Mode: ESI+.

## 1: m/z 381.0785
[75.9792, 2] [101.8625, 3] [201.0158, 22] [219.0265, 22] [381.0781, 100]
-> C15H18NaO10+; most likely C15H18O10 as [M+Na]+. No structure assigned. Estimated probability 0.71. Retention 54 s.
Peak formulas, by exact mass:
- 381.0781 C15H18NaO10+ precursor
- 219.0265 C9H8NaO5+ loss of C6H10O5
- 201.0158 C9H6NaO4+ loss of C6H12O6

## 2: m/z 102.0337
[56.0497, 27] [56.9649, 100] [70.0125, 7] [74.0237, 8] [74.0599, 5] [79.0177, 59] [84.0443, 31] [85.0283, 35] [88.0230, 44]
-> Unknown. Retention 54 s.

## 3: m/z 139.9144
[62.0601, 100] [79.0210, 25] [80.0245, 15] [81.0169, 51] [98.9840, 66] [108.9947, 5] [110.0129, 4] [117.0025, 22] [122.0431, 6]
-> No confident match or formula. Retention 56 s.

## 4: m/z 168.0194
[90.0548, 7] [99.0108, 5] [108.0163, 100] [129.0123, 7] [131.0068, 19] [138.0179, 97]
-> Low-mass fragments fit 90.0548 C3H8NO2+. Retention 58 s.

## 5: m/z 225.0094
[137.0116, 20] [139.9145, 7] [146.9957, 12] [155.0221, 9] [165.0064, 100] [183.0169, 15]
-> Tentative composition C7H10KN2O2S+. Estimated probability 0.85. Retention 59 s.
Peak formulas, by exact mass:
- 165.0064 C5H6KN2O2+ loss of C2H4S
- 155.0221 C4H8KN2O2+ loss of C3H2S
- 146.9957 C5H4KN2O+ loss of C2H6OS
- 137.0116 C4H6KN2O+ loss of C3H4OS

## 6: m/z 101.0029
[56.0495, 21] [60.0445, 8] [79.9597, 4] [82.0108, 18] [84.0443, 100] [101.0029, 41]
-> Unassigned. Retention 61 s.

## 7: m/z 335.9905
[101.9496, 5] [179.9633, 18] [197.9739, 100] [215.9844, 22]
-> Likely inorganic or metal-containing ion. Estimated probability 0.80. Retention 62 s.

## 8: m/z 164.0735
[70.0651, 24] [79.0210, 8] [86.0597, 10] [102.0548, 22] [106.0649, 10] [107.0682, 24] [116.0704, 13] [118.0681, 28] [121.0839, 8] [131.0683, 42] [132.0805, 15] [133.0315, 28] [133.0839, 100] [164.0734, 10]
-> Ion formula C6H14NO2S+; adduct and structure open. Retention 62 s.

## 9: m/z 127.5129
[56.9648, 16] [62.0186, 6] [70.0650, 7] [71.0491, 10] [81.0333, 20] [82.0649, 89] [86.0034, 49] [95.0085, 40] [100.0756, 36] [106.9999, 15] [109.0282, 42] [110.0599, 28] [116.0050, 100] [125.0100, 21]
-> Not annotated. Retention 67 s.

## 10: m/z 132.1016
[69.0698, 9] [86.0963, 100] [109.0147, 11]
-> [M+H]+ of C6H13NO2; probably Leucine, CC(C)CC(N)C(=O)O or a near isomer. Estimated probability 0.80. Retention 68 s.
Peak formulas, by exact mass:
- 86.0963 C5H12N+ loss of CH2O2
- 69.0698 C5H9+ loss of CH5NO2
Possible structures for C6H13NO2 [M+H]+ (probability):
- Leucine, CC(C)CC(N)C(=O)O, p=0.80
- something else, p=0.20

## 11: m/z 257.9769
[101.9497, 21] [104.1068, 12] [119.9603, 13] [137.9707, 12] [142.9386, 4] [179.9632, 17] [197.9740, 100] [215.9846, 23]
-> Likely inorganic or metal-containing ion. Estimated probability 0.80. Retention 68 s.

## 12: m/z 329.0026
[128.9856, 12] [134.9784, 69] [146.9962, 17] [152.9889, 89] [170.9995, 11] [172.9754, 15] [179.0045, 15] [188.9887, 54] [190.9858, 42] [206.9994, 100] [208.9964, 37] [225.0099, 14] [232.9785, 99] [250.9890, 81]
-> Reads as calcium adduct ion (CaC14H11NO4S+). Estimated probability 0.58. Retention 70 s.

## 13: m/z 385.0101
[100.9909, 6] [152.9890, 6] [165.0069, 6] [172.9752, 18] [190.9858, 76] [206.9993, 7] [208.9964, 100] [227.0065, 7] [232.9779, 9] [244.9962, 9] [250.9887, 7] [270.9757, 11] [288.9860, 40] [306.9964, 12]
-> Likely metal adduct ion. Estimated probability 0.60. Retention 70 s.

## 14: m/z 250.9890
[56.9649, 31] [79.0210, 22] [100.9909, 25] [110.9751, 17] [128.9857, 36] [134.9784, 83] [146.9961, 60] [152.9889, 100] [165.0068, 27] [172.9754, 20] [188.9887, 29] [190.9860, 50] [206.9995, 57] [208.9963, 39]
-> Reads as calcium adduct ion (CaC6H11O6S+). Estimated probability 0.73. Retention 71 s.

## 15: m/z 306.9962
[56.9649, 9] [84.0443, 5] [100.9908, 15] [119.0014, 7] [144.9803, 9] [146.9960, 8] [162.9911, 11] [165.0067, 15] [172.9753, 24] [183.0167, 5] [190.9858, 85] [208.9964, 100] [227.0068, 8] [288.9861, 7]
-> Reads as calcium adduct ion (CaC8H11O10+). Estimated probability 0.92. Retention 71 s.

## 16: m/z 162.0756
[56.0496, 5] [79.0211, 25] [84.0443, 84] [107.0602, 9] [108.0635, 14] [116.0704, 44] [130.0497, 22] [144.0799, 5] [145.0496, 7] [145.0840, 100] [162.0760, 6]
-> C6H12NO4+; most likely C6H11NO4 as [M+H]+. No structure assigned. Estimated probability 0.95. Retention 73 s.
Peak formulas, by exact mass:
- 162.0760 C6H12NO4+ precursor
- 145.0496 C6H9O4+ loss of NH3
- 130.0497 C5H8NO3+ loss of CH4O
- 116.0704 C5H10NO2+ loss of CH2O2
- 84.0443 C4H6NO+ loss of C2H6O3
- 56.0496 C3H6N+ loss of C3H6O4
Possible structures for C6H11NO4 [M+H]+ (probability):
- Glutamic acid gamma methyl ester, COC(=O)CCC(N)C(=O)O, p=0.37
- N-acetyl-threonine, CC(=O)NC(C(=O)O)C(C)O, p=0.03
- Aminoadipate, NC(CCCC(=O)O)C(=O)O, p=0.03
- something else, p=0.57

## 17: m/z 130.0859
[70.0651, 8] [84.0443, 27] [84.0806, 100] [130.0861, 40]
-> Tentatively Pipecolic acid, O=C(O)C1CCCCN1 (C6H11NO2, [M+H]+). Estimated probability 0.70. Retention 73 s.
Peak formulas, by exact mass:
- 130.0861 C6H12NO2+ precursor
- 84.0806 C5H10N+ loss of CH2O2
- 84.0443 C4H6NO+ loss of C2H6O
- 70.0651 C4H8N+ loss of C2H4O2
Possible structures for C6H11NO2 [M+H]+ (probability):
- Pipecolic acid, O=C(O)C1CCCCN1, p=0.70
- something else, p=0.30

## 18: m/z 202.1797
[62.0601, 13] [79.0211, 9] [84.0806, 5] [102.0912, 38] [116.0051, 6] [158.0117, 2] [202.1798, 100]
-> [M+H]+ of C11H23NO2, probably 4-Hydroxy-1-(2-hydroxyethyl)-2,2,6,6-tetramethylpiperidine, CC1(C)CC(O)CC(C)(C)N1CCO. Estimated probability 0.74. Retention 75 s.
Peak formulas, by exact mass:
- 202.1798 C11H24NO2+ precursor
- 102.0912 C5H12NO+ loss of C6H12O
- 84.0806 C5H10N+ tetrahydropyridinium (piperidine type)
- 62.0601 C2H8NO+ loss of C9H16O
Possible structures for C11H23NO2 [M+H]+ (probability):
- 4-Hydroxy-1-(2-hydroxyethyl)-2,2,6,6-tetramethylpiperidine, CC1(C)CC(O)CC(C)(C)N1CCO, p=0.74
- 1-(2-hydroxyethyl)-2,2,5,6-tetramethylpiperidin-4-ol, CC1C(O)CC(C)(C)N(CCO)C1C, p=0.04
- 1-(2-hydroxyethyl)-2,2,5,5-tetramethylpiperidin-4-ol, CC1(C)CN(CCO)C(C)(C)CC1O, p=0.04
- something else, p=0.18

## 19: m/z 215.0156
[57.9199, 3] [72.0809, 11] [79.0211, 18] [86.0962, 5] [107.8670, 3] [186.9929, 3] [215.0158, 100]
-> Unassigned. Retention 78 s.

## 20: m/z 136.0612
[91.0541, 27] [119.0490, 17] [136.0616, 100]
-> Ion formula C5H6N5+; adduct and structure open. Retention 79 s.

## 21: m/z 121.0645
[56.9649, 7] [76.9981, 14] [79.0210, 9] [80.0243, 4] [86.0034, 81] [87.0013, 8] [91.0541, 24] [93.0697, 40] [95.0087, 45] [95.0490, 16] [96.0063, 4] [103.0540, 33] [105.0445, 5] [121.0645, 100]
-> Ion formula C8H9O+; adduct and structure open. Retention 80 s.

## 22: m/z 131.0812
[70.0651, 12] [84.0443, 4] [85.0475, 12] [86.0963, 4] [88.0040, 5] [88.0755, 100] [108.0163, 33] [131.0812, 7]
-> [M+H]+ of C5H10N2O2, probably morpholine-4-carboxamide, NC(=O)N1CCOCC1. Estimated probability 0.71. Retention 83 s.
Peak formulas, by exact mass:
- 131.0812 C5H11N2O2+ precursor
- 88.0755 C4H10NO+ loss of HNCO
- 84.0443 C4H6NO+ loss of CH5NO
- 70.0651 C4H8N+ loss of CH3NO2
Possible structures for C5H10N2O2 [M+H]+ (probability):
- morpholine-4-carboxamide, NC(=O)N1CCOCC1, p=0.71
- 4-(hydroxymethyl)-5-methylimidazolidin-2-one, CC1NC(=O)NC1CO, p=0.04
- something else, p=0.25

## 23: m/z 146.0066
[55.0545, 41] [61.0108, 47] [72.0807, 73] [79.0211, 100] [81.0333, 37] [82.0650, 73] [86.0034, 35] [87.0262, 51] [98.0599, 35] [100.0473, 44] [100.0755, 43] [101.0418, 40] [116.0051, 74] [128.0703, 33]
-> No annotation. Retention 85 s.

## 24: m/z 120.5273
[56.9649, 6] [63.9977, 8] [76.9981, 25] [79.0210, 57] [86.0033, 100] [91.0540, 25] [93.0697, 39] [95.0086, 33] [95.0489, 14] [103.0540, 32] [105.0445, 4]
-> No annotation. Retention 86 s.

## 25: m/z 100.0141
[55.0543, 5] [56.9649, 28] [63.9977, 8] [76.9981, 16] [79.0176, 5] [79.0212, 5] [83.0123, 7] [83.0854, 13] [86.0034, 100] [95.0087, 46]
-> Low-mass fragments fit 83.0123 C4H3O2+. Retention 92 s.

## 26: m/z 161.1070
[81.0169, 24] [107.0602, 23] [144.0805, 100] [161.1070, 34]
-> [M+H]+ of C10H12N2, probably Anatabine, C1=CCC(c2cccnc2)NC1. Estimated probability 0.80. Retention 94 s.
Peak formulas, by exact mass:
- 161.1070 C10H13N2+ precursor
- 144.0805 C10H10N+ loss of NH3
- 107.0602 C6H7N2+ loss of C4H6
Possible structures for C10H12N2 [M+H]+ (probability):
- Anatabine, C1=CCC(c2cccnc2)NC1, p=0.80
- something else, p=0.20

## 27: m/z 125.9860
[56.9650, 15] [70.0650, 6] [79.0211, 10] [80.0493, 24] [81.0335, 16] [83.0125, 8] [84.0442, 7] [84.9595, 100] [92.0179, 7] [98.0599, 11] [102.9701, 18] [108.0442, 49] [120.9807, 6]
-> No confident match or formula. Retention 100 s.

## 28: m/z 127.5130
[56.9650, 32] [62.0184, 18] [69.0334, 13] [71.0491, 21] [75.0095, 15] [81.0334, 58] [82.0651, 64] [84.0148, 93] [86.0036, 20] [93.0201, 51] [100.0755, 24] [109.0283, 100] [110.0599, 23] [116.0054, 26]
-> No confident match or formula. Retention 102 s.

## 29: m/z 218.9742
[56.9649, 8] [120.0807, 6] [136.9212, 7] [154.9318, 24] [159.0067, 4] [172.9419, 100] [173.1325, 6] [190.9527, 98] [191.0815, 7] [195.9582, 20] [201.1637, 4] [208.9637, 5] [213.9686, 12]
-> Likely inorganic or metal-containing ion. Estimated probability 0.80. Retention 102 s.

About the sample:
Species: Nicotiana benthamiana
Instrument: Q Exactive
Preparation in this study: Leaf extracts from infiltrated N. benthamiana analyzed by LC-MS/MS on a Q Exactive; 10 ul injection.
Treatment: cinnamic acid-d6 injection
Genotype: expressing PmSPS1, PmSPS2 and PmOMT4
Material: leaf
Data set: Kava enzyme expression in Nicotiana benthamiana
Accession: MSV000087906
